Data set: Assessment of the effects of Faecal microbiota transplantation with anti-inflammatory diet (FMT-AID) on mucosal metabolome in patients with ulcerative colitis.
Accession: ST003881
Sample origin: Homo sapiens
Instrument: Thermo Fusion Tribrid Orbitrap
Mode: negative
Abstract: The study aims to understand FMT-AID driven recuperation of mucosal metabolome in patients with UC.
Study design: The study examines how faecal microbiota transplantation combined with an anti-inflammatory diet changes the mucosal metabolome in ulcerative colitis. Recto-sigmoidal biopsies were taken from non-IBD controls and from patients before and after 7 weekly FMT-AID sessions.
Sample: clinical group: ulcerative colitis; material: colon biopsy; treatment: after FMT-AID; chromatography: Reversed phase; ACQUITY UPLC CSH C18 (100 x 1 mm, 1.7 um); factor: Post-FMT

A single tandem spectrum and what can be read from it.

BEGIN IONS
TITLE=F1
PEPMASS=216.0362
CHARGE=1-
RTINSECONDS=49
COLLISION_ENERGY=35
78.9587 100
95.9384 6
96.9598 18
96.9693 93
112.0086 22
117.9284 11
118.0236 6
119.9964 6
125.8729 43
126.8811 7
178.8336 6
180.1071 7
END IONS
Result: Likely inorganic or metal-containing ion. (p = 0.80)
